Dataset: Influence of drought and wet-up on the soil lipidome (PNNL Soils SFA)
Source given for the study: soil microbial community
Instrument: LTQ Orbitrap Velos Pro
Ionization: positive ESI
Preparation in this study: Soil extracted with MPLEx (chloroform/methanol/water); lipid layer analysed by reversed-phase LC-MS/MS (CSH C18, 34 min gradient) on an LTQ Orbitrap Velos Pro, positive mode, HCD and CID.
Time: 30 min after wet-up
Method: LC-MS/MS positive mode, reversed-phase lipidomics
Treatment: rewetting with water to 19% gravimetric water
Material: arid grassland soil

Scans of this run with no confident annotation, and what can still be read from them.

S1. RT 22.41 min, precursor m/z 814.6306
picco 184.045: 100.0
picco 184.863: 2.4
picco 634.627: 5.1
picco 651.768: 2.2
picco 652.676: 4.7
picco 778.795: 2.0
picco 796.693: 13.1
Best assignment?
Tentative composition C46H89NO8P+. This scan alone may not settle the call.

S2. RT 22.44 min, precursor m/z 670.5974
picco 95.085: 15.6 C7H11+
picco 245.226: 17.1 C18H29+
picco 250.252: 13.7 C17H32N+
picco 262.252: 95.3 C18H32N+
picco 263.236: 23.1 C18H31O+
picco 280.263: 100.0 C18H34NO+
picco 298.273: 49.5 C18H36NO2+
picco 616.565: 30.2 C40H74NO3+
picco 634.575: 60.2 C40H76NO4+
picco 652.585: 79.4 C40H78NO5+
Annotation?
Tentatively the lipid Cer 40:1;O5 (C40H79NO6, [M+H]+).

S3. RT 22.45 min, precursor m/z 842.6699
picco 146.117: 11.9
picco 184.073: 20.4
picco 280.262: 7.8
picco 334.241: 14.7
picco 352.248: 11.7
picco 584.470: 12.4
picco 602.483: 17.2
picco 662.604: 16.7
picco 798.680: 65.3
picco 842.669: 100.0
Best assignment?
Losses from the precursor: CO2 to 798.680. Small ions: 146.117 C7H16NO2+.

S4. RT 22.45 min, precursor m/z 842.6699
picco 602.552: 11.2
picco 662.707: 2.8
picco 680.668: 100.0
picco 798.678: 4.1 C47H92NO8+
picco 806.646: 2.8
picco 824.681: 24.2
picco 825.703: 3.3
What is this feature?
C48H92NO10+; most likely C48H91NO10 as [M+H]+. No structure assigned. This scan alone may not settle the call.

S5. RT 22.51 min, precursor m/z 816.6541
picco 184.014: 25.2
picco 184.945: 7.1
picco 186.046: 2.8
picco 636.611: 5.1
picco 654.627: 100.0 C45H82O2+•
picco 780.692: 2.9
picco 798.723: 23.7
Which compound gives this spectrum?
Tentative composition C46H90NO10+. This scan alone may not settle the call.

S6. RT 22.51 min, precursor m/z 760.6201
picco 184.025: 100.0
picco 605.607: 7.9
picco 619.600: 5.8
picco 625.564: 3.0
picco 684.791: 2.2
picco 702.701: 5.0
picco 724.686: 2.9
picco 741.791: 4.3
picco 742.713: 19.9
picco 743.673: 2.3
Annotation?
Tentative composition C43H87NO7P+. This scan alone may not settle the call.

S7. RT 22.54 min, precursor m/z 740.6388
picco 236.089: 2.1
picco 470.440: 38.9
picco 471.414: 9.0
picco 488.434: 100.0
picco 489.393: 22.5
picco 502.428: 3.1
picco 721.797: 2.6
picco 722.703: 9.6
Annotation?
Ion formula C44H86NO7+; adduct and structure open. This scan alone may not settle the call.

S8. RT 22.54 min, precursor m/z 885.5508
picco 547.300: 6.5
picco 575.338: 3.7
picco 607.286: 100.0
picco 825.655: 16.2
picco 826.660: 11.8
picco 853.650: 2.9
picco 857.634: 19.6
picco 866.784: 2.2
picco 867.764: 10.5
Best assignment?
Tentative composition C55H73N4O6+. This scan alone may not settle the call.

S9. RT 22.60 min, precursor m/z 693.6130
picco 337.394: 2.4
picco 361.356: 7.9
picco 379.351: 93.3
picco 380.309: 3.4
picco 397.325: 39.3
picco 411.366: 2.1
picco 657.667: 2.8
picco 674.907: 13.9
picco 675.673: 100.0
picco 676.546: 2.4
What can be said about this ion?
Ion formula C42H81N2O5+; adduct and structure open. This scan alone may not settle the call. Some main peaks are unassigned, so the spectrum may be mixed.

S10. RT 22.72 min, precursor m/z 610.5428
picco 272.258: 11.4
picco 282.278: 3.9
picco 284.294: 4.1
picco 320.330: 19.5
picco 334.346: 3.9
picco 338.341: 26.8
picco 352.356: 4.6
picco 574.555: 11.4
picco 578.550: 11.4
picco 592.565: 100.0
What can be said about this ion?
Likely inorganic or metal-containing ion. This scan alone may not settle the call.

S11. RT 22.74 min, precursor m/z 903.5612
picco 503.244: 22.5
picco 521.254: 13.8
picco 537.249: 66.9 C32H33N4O4+
picco 538.257: 66.4 C34H36NO5+
picco 565.244: 62.7 C33H33N4O5+
picco 581.275: 22.1 C34H37N4O5+
picco 607.255: 34.8 C35H35N4O6+
picco 625.265: 100.0 C35H37N4O7+
picco 885.551: 21.7 C55H73N4O6+
picco 903.561: 17.2 C55H75N4O7+ (precursor)
Identity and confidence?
Tentatively C=Cc1c(C)c2cc3nc(c4c5nc(cc6[nH]c(cc1[nH]2)c(C)c6CC)C(C)=C5C(=O)OC4(O)C(=O)OC)C(CCC(=O)OCC=C(C)CCCC(C)CCCC(C)CCCC(C)C)C3C or a related isomer (C55H74N4O7, [M+H]+). Likely class: Tetrapyrroles and derivatives.
Ranked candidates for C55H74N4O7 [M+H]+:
  C=Cc1c(C)c2cc3nc(c4c5nc(cc6[nH]c(cc1[nH]2)c(C)c6CC)C(C)=C5C(=O)OC4(O)C(=O)OC)C(CCC(=O)OCC=C(C)CCCC(C)CCCC(C)CCCC(C)C)C3C, p=0.63
  none of these, p=0.37

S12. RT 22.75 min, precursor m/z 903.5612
picco 537.350: 17.9
picco 581.361: 3.6
picco 607.377: 5.3
picco 624.433: 6.3 C37H58N3O5+
picco 625.358: 100.0 C34H49N4O7+
picco 626.368: 3.9
picco 859.747: 2.8
picco 885.618: 99.4
picco 886.637: 4.0
Which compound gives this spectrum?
Tentatively C=Cc1c(C)c2cc3nc(c4c5nc(cc6[nH]c(cc1[nH]2)c(C)c6CC)C(C)=C5C(=O)OC4(O)C(=O)OC)C(CCC(=O)OCC=C(C)CCCC(C)CCCC(C)CCCC(C)C)C3C or a related isomer (C55H74N4O7, [M+H]+). This scan alone may not settle the call.
Ranked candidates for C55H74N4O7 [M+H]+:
  C=Cc1c(C)c2cc3nc(c4c5nc(cc6[nH]c(cc1[nH]2)c(C)c6CC)C(C)=C5C(=O)OC4(O)C(=O)OC)C(CCC(=O)OCC=C(C)CCCC(C)CCCC(C)CCCC(C)C)C3C, p=0.57
  none of these, p=0.43

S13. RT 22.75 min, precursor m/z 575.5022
picco 95.085: 12.6 C7H11+
picco 109.101: 10.1 C8H13+
picco 123.117: 7.1 C9H15+
picco 137.132: 4.4 C10H17+
picco 236.237: 28.5
picco 237.240: 7.7
picco 239.237: 6.8 C16H31O+
picco 254.247: 5.6
picco 263.236: 12.8 C18H31O+
picco 575.502: 100.0 C37H67O4+ (precursor)
Best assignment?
Ion formula C37H67O4+; adduct and structure open. Likely class: Glycerolipids.

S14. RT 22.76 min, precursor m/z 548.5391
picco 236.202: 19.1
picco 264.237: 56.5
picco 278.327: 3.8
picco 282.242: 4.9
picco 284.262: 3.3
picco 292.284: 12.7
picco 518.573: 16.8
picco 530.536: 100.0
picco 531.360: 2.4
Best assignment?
Ion formula C36H70NO2+; adduct and structure open. This scan alone may not settle the call.

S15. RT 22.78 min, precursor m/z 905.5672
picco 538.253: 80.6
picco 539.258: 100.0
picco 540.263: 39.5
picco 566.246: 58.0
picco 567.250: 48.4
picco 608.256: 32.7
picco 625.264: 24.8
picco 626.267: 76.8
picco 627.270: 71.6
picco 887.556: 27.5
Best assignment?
Tentatively C=Cc1c(C)c2cc3nc(c4c5nc(cc6[nH]c(cc1[nH]2)c(C)c6CC)C(C)=C5C(=O)OC4(O)C(=O)OC)C(CCC(=O)OCC=C(C)CCCC(C)CCCC(C)CCCC(C)C)C3C or a related isomer (C55H74N4O7, [M+H]+). The selected precursor is its M+2 isotope peak.

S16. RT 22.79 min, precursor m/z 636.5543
picco 262.252: 20.4 C18H32N+
picco 264.268: 22.3 C18H34N+
picco 280.263: 18.6 C18H34NO+
picco 282.279: 40.7 C18H36NO+
picco 300.289: 23.0 C18H38NO2+
picco 324.326: 26.1 C21H42NO+
picco 337.273: 23.6 C21H37O3+
picco 339.288: 25.9 C21H39O3+
picco 604.565: 33.7
picco 618.581: 100.0
Annotation?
Ion formula C39H74NO5+; adduct and structure open.

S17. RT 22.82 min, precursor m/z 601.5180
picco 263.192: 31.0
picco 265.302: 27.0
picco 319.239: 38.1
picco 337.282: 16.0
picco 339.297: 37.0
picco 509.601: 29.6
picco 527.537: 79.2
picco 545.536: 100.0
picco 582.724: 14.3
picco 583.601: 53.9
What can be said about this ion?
Tentative composition C39H69O4+. Some main peaks are unassigned, so the spectrum may be mixed.

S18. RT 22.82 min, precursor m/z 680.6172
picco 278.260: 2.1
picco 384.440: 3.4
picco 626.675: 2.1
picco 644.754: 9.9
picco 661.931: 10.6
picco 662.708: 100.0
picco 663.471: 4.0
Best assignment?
Ion formula C42H82NO5+; adduct and structure open. This scan alone may not settle the call. Some main peaks are unassigned, so the spectrum may be mixed.

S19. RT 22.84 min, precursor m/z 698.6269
picco 261.221: 16.8 C18H29O+
picco 278.247: 49.2 C18H32NO+
picco 279.231: 10.0 C18H31O2+
picco 296.258: 37.6 C18H34NO2+
picco 314.268: 16.4 C18H36NO3+
picco 384.383: 13.4 C24H50NO2+
picco 644.596: 10.7 C42H78NO3+
picco 662.606: 60.5 C42H80NO4+
picco 680.615: 100.0 C42H82NO5+
picco 698.621: 12.2 C42H84NO6+ (precursor)
Annotation?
C42H84NO6+; most likely C42H83NO6 as [M+H]+. No structure assigned.

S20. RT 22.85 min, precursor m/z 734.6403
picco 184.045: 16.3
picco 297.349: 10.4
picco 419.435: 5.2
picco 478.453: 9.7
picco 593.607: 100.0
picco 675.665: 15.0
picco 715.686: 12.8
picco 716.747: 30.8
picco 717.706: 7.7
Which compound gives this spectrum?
Tentatively the lipid PC O-34:0 (C42H88NO6P, [M+H]+). This scan alone may not settle the call.

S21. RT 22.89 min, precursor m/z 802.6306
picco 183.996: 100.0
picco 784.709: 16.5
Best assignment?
Tentative composition C45H89NO8P+.

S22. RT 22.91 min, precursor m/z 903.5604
picco 537.260: 18.2 C30H37N2O7+
picco 538.281: 2.1
picco 581.363: 2.8
picco 607.284: 5.7
picco 624.518: 7.9
picco 625.301: 97.0 C36H41N4O6+
picco 626.277: 3.5
picco 859.629: 3.5
picco 885.585: 100.0
picco 886.612: 3.6
Identity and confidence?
Tentative composition C55H75N4O7+. This scan alone may not settle the call.

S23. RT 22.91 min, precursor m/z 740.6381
picco 456.428: 22.5
picco 457.444: 3.5
picco 474.446: 30.5
picco 475.434: 4.5 C28H59O5+
picco 484.448: 19.6
picco 485.465: 3.5
picco 502.445: 100.0 C29H60NO5+
picco 503.437: 17.5
picco 721.716: 2.5
picco 722.743: 11.4
Best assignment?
C44H86NO7+; most likely C44H85NO7 as [M+H]+. No structure assigned. This scan alone may not settle the call.

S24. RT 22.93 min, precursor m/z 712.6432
picco 460.399: 3.7 C26H54NO5+
picco 474.415: 2.6 C27H56NO5+
picco 488.430: 44.3 C28H58NO5+
picco 489.433: 3.1
picco 712.644: 100.0 C43H86NO6+ (precursor)
Annotation?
Tentative composition C43H86NO6+.

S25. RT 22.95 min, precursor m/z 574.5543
picco 270.242: 12.2 C16H32NO2+
picco 287.225: 11.7
picco 290.259: 4.2
picco 304.273: 61.6
picco 305.257: 5.3
picco 322.269: 10.1
picco 366.320: 16.8
picco 544.560: 7.7
picco 556.522: 100.0 C38H68O2+•
picco 557.286: 4.7
What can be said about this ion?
Tentatively the lipid Cer 38:2;O2 (C38H73NO3, [M+H-H2O]+). This scan alone may not settle the call.

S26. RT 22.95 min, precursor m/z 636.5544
picco 95.085: 13.0 C7H11+
picco 115.086: 19.1
picco 264.268: 25.0 C18H34N+
picco 265.253: 17.9 C18H33O+
picco 276.232: 12.1 C18H30NO+
picco 282.278: 38.0 C18H36NO+
picco 300.290: 19.0 C18H38NO2+
picco 339.289: 12.3 C21H39O3+
picco 604.566: 25.6
picco 618.581: 100.0
What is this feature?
Ion formula C39H74NO5+; adduct and structure open.

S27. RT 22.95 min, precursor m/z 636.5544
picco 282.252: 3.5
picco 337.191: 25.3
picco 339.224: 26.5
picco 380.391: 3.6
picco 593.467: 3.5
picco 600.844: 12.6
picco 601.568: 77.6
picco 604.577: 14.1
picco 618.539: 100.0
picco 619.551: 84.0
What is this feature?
Tentative composition C39H74NO5+.

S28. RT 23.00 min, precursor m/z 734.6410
picco 104.107: 15.2 C5H14NO+
picco 125.000: 0.9 C2H6O4P+
picco 184.073: 21.1 C5H15NO4P+
picco 478.366: 0.8 C25H53NO5P+
picco 593.548: 1.4
picco 647.558: 1.0
picco 734.641: 100.0 C42H89NO6P+ (precursor)
What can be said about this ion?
Tentatively the lipid PC O-34:0 (C42H88NO6P, [M+H]+).

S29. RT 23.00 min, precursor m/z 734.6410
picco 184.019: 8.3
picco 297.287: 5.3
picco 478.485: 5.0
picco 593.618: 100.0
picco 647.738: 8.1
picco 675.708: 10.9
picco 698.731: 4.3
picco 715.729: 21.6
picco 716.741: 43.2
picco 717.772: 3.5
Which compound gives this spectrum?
Tentative composition C42H89NO6P+. This scan alone may not settle the call.

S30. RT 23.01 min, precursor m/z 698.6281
picco 252.268: 13.0 C17H34N+
picco 264.268: 41.0 C18H34N+
picco 265.252: 18.7 C18H33O+
picco 278.247: 22.0 C18H32NO+
picco 282.279: 89.3 C18H36NO+
picco 296.258: 17.3 C18H34NO2+
picco 300.289: 33.5 C18H38NO2+
picco 644.596: 22.2 C42H78NO3+
picco 662.607: 69.4 C42H80NO4+
picco 680.617: 100.0 C42H82NO5+
What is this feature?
C42H84NO6+; most likely C42H83NO6 as [M+H]+. No structure assigned.
